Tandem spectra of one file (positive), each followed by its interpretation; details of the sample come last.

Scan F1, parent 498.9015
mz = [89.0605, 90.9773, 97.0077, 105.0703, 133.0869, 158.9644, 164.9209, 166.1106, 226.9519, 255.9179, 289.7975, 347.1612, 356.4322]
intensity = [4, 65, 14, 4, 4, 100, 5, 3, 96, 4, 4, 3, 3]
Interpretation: Probably not a sample metabolite as such: salt cluster ion, C7H3O10F6Na6+. (p = 0.96). Observed at 7.3 min. Collision energy 27.5.

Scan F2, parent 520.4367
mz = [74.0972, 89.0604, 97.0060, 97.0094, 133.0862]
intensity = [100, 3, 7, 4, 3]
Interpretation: Fragments with one fitting formula: 74.0972 C4H12N+. Candidate ion formulas, none certain: C32H58NO4+ 0.82. Observed at 7.3 min. Collision energy 27.5.

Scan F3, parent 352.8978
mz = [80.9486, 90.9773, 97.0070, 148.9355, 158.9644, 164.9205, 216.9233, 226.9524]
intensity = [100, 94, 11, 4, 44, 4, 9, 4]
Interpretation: Likely inorganic or metal-containing ion. (p = 0.80). Observed at 7.3 min. Collision energy 27.5.

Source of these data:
Organism: Homo sapiens
Instrument: Thermo Q Exactive Orbitrap
Study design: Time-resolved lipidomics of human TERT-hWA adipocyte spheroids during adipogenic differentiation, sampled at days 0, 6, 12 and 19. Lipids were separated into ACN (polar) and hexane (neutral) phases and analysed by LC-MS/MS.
Treatment: adipogenic differentiation cocktail
Strain: TERT-hWA
Time: day 6
Material: Adipocyte spheroids
Extract: hexane phase
Method: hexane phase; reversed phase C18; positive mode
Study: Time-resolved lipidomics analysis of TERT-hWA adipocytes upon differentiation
